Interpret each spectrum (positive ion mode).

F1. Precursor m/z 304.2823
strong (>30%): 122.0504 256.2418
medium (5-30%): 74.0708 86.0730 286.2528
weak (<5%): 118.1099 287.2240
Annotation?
Tentative composition C17H38NO3+. A better scan would help confirm this. It comes off at 13.9 min.

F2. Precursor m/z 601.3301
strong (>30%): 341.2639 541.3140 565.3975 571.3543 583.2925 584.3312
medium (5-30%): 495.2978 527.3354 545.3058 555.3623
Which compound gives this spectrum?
The ion is C27H54O12P+. A better scan would help confirm this. It comes off at 14.7 min.

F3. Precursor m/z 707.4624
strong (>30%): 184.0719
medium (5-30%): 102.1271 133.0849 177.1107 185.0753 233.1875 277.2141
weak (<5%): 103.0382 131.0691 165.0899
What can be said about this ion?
Low-mass fragments fit 133.0849 C6H13O3+, 102.1271 C6H16N+. It comes off at 13.4 min.

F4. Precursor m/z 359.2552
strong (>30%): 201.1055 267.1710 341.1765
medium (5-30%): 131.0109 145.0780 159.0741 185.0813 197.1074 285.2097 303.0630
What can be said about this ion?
The ion is C23H35O3+. A better scan would help confirm this. Some main peaks are unassigned, so the spectrum may be mixed. It comes off at 13.9 min.

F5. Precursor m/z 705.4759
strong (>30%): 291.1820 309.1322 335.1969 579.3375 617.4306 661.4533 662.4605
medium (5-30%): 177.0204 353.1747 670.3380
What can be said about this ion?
Tentative composition C37H69O12+. A better scan would help confirm this. It comes off at 14.4 min.

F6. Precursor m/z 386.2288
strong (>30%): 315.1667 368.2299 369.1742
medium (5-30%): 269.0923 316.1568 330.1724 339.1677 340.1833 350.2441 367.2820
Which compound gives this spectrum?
Tentative composition C23H32NO4+. A better scan would help confirm this. Some main peaks are unassigned, so the spectrum may be mixed. It comes off at 14.2 min.

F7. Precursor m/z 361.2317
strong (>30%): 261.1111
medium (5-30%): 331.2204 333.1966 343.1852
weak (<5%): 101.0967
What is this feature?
Tentative composition C20H34NaO4+. Another ion of the same compound would help confirm this. It comes off at 14.8 min.

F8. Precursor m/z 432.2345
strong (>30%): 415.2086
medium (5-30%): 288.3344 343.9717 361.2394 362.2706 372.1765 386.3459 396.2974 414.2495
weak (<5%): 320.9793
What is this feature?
Tentative composition C24H34NO6+. It comes off at 13.7 min.
Assigned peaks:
m/z 372.1765 C21H26NO5+ (C3H8O lost)
m/z 415.2086 C24H31O6+ (NH3 lost)

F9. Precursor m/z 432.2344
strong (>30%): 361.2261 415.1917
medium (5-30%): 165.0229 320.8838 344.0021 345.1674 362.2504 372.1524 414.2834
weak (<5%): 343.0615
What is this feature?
Tentative composition C24H34NO6+. A better scan would help confirm this. Some main peaks are unassigned, so the spectrum may be mixed. It comes off at 14.8 min.

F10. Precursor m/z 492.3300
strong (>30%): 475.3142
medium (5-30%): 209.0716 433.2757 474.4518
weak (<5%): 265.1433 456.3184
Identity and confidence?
The ion is C28H46NO6+. A better scan would help confirm this. Some main peaks are unassigned, so the spectrum may be mixed. It comes off at 14.3 min.

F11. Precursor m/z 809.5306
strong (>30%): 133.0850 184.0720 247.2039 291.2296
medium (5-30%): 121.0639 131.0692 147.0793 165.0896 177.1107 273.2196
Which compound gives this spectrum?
Low-mass fragments fit 133.0850 C6H13O3+, 131.0692 C6H11O3+, 121.0639 C8H9O+. It comes off at 13.8 min.

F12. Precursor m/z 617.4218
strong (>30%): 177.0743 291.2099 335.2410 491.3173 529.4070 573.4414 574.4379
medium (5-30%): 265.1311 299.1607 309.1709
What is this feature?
Tentative composition C34H57N4O6+. It comes off at 14.6 min.
Assigned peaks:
m/z 177.0743 C7H13O5+
m/z 265.1311 C17H17N2O+
m/z 309.1709 C20H23NO2+•
m/z 491.3173 C26H43N4O5+
m/z 529.4070 C31H53N4O3+ (C3H4O3 lost)

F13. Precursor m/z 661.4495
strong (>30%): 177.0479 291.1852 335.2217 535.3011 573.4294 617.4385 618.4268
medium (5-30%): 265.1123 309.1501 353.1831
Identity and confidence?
Tentative composition C35H65O11+. A better scan would help confirm this. It comes off at 14.4 min.

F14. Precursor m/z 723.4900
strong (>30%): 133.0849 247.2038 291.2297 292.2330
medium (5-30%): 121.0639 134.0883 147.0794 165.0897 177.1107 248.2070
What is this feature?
Low-mass fragments fit 133.0849 C6H13O3+, 121.0639 C8H9O+. It comes off at 14.3 min.

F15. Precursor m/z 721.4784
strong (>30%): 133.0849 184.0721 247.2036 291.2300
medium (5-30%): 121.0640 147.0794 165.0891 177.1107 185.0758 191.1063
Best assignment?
Low-mass fragments fit 133.0849 C6H13O3+, 121.0640 C8H9O+. It comes off at 14.1 min.

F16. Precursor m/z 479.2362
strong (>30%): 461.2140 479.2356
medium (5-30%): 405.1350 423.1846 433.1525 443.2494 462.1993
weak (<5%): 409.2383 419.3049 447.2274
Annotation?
Tentative composition C27H36NaO6+. Another ion of the same compound would help confirm this. It comes off at 13.4 min.

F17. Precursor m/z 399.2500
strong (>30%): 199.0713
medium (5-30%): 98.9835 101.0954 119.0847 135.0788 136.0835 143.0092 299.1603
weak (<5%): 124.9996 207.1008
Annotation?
Low-mass fragments fit 119.0847 C9H11+, 101.0954 C6H13O+. It comes off at 14.1 min.

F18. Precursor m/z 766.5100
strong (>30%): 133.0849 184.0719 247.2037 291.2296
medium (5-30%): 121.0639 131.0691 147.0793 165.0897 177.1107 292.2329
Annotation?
Low-mass fragments fit 133.0849 C6H13O3+, 131.0691 C6H11O3+, 121.0639 C8H9O+. It comes off at 14.0 min.

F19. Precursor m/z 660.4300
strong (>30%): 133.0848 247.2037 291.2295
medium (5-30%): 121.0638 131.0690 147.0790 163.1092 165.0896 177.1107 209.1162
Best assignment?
Low-mass fragments fit 133.0848 C6H13O3+, 131.0690 C6H11O3+, 121.0638 C8H9O+. It comes off at 14.6 min.

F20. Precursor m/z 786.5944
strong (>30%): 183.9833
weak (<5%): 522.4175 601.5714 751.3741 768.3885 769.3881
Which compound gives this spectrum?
Tentative composition C44H85NO8P+. Some main peaks are unassigned, so the spectrum may be mixed. It comes off at 14.5 min.

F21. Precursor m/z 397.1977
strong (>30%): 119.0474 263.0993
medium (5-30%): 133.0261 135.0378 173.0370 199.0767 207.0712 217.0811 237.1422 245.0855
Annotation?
The ion is C24H29O5+. A better scan would help confirm this. Some main peaks are unassigned, so the spectrum may be mixed. It comes off at 14.0 min.

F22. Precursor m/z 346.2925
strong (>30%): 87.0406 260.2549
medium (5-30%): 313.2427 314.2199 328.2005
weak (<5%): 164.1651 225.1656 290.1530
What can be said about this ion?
Tentative composition C19H40NO4+. Some main peaks are unassigned, so the spectrum may be mixed. It comes off at 14.3 min.

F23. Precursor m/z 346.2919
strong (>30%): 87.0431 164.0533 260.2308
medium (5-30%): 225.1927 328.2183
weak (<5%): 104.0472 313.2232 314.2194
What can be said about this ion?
The ion is C19H40NO4+. A better scan would help confirm this. It comes off at 13.3 min.
Assigned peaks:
m/z 87.0431 C4H7O2+

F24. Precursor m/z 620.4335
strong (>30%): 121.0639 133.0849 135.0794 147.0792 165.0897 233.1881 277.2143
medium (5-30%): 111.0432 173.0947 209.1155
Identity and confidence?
[M+NH4]+ of C32H58O10; a weak lead is CCCCCCCCc1ccc(OCCOCCOCCOCCOCCOCCOCCOCCOCCO)cc1 or something close to it. Likely class: Benzene and substituted derivatives. It comes off at 13.9 min.
Structure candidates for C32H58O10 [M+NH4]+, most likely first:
Igepal CA, CC(C)(C)CC(C)(C)c1ccc(OCCOCCOCCOCCOCCOCCOCCOCCOCCO)cc1: 0.30
CCCCCCCCc1ccc(OCCOCCOCCOCCOCCOCCOCCOCCOCCO)cc1: 0.14
something else: 0.56
Assigned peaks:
m/z 111.0432 C6H7O2+
m/z 121.0639 C8H9O+
m/z 133.0849 C6H13O3+
m/z 135.0794 C9H11O+
m/z 147.0792 C10H11O+
m/z 165.0897 C10H13O2+
m/z 173.0947 C12H13O+
m/z 209.1155 C12H17O3+
m/z 233.1881 C16H25O+
m/z 277.2143 C18H29O2+

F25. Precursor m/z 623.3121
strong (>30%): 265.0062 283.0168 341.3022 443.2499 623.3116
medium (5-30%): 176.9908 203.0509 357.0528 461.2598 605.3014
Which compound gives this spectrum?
Probably LPI 18:0, C27H53O12P, as [M+Na]+. It comes off at 14.7 min.
Assigned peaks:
m/z 176.9908 C3H7NaO5P+
m/z 203.0509 C6H12NaO6+
m/z 265.0062 C6H11NaO8P+
m/z 283.0168 C6H13NaO9P+
m/z 341.3022 C21H41O3+
m/z 357.0528 C9H19NaO11P+
m/z 443.2499 C21H41NaO6P+
m/z 461.2598 C21H43NaO7P+
m/z 605.3014 C27H51NaO11P+ (H2O lost)
m/z 623.3116 C27H53NaO12P+ (precursor)

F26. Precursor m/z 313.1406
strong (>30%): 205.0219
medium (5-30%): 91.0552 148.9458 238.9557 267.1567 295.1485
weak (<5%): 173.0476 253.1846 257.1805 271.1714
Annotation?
The ion is C19H21O4+. A better scan would help confirm this. Some main peaks are unassigned, so the spectrum may be mixed. It comes off at 13.5 min.

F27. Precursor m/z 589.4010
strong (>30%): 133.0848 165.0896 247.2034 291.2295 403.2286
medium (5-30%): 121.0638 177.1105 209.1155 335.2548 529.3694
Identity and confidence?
Ion C30H57N2O9+, likely [M+NH4]+ of C30H53NO9; structure open. It comes off at 14.6 min.
Structure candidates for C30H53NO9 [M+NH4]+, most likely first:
CCCCCCCCCc1ccc(OCCOCCOCCOCCOCCOCCOCCOC(N)=O)cc1 (in silico): 0.11
something else: 0.89
Assigned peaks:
m/z 121.0638 C8H9O+
m/z 133.0848 C6H13O3+
m/z 165.0896 C10H13O2+
m/z 177.1105 C8H17O4+
m/z 209.1155 C12H17O3+
m/z 247.2034 C17H27O+
m/z 291.2295 C19H31O2+
m/z 335.2548 C21H35O3+
m/z 403.2286 C20H35O8+
m/z 529.3694 C29H53O8+ (CH4N2O lost)

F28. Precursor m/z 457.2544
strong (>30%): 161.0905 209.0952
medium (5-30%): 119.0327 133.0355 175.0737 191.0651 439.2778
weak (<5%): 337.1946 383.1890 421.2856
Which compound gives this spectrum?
Tentative composition C27H37O6+. A better scan would help confirm this. Some main peaks are unassigned, so the spectrum may be mixed. It comes off at 13.3 min.

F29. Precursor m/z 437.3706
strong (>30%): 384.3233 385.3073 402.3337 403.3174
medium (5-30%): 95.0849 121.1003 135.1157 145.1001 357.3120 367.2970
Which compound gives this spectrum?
Tentative composition C26H49N2O3+. A better scan would help confirm this. Some main peaks are unassigned, so the spectrum may be mixed. It comes off at 13.2 min.

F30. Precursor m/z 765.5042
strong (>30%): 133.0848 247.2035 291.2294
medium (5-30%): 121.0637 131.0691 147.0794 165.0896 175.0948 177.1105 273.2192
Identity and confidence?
Tentative composition C38H73N2O13+. It comes off at 14.8 min.
Assigned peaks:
m/z 121.0637 C8H9O+
m/z 131.0691 C6H11O3+
m/z 133.0848 C6H13O3+
m/z 147.0794 C10H11O+
m/z 165.0896 C10H13O2+
m/z 175.0948 C8H15O4+
m/z 177.1105 C8H17O4+
m/z 247.2035 C17H27O+
m/z 273.2192 C19H29O+
m/z 291.2294 C19H31O2+

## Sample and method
Species: Homo sapiens
Instrument: LTQ Orbitrap Velos
Preparation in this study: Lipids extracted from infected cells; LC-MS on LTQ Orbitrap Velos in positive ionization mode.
Run details: treatment: mock infection; dose: MOI 5; material: cells; method: lipidomics, positive ionization, LTQ Orbitrap Velos; time: 0 h post-infection; strain: 2B4
Dataset: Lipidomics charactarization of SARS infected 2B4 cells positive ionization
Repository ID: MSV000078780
